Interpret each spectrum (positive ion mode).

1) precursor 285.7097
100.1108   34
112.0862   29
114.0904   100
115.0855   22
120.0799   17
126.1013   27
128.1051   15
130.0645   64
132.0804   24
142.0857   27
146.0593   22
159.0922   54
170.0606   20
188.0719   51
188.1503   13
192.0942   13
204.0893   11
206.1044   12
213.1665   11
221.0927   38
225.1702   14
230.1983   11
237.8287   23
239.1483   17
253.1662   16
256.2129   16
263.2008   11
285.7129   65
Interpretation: Not annotated. Observed at 4.7 min.

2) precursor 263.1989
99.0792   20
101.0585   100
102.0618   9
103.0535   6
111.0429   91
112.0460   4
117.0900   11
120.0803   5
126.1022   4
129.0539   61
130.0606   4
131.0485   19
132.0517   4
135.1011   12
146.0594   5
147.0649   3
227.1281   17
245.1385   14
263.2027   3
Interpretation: Tentative composition C17H27O2+. A better scan would help confirm this. Observed at 4.7 min.
Annotated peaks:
99.0792 C6H11O+
101.0585 C5H9O2+
103.0535 C8H7+
111.0429 C6H7O2+
117.0900 C6H13O2+
131.0485 C9H7O+

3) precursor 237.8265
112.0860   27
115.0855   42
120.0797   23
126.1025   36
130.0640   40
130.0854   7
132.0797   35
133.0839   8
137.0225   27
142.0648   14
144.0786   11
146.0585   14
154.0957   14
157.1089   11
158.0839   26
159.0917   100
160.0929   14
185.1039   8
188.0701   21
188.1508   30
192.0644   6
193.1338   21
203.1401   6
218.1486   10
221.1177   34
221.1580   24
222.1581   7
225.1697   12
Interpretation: Not annotated. Observed at 4.7 min.

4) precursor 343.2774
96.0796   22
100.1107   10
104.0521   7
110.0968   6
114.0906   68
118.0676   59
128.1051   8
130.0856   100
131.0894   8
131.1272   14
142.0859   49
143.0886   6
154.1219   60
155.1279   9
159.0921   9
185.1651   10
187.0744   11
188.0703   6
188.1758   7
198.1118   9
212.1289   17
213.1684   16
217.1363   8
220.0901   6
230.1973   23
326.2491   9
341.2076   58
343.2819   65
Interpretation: Tentative composition C16H35N6O2+. A better scan would help confirm this. Observed at 4.9 min.
Annotated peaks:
96.0796 C6H10N+
100.1107 C6H14N+
110.0968 C7H12N+
114.0906 C6H12NO+
128.1051 C7H14NO+
130.0856 C6H12NO2+
131.1272 C5H15N4+
142.0859 C7H12NO2+
154.1219 C9H16NO+
159.0921 C10H11N2+
185.1651 C10H21N2O+
187.0744 C12H11O2+
188.0703 C11H10NO2+
188.1758 C9H22N3O+
213.1684 C10H21N4O+
230.1973 C10H24N5O+
343.2819 precursor

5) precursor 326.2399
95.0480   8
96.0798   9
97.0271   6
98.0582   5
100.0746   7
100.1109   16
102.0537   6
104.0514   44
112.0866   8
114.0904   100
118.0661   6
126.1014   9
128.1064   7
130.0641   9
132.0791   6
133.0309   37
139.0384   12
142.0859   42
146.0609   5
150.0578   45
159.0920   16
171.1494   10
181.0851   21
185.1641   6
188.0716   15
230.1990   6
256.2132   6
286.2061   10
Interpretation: Fragments with one fitting formula: 102.0537 C4H8NO2+, 100.1109 C6H14N+. Observed at 5.0 min.

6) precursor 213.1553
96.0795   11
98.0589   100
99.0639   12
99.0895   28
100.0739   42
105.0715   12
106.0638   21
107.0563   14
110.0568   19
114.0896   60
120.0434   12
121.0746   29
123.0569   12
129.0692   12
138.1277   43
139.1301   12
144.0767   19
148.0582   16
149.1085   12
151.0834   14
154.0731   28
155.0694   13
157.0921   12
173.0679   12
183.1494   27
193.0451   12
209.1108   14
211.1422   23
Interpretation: Precursor loses C4H8 to 157.0921. Fragments with one fitting formula: 138.1277 C9H16N+, 99.0895 C5H11N2+. Observed at 4.8 min.

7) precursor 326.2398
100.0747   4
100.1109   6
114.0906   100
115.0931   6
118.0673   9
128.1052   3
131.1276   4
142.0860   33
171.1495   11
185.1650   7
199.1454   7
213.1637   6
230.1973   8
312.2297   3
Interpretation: Fragments with one fitting formula: 100.1109 C6H14N+. Tentative formulas, best first: C17H32N3O3+ 0.20. Observed at 4.9 min.

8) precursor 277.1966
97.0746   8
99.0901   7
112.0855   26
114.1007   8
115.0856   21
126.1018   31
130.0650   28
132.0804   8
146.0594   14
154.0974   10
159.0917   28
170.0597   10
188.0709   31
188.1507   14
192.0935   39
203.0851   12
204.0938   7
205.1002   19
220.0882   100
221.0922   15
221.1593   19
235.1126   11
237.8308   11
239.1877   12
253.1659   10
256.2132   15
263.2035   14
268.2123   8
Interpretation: Fragments with one fitting formula: 115.0856 C5H11N2O+, 99.0901 C5H11N2+. Observed at 4.7 min.

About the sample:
Species: Photorhabdus or Xenorhabdus
Instrument: impact
Preparation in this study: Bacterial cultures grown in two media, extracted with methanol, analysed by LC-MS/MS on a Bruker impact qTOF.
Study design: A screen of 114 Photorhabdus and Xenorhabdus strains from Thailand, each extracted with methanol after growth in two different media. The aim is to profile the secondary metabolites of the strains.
Material: bacterial culture extract
Extract: methanol
Method: Bruker impact qTOF LC-MS/MS
Project: PhotoXeno Thai screen
Keywords: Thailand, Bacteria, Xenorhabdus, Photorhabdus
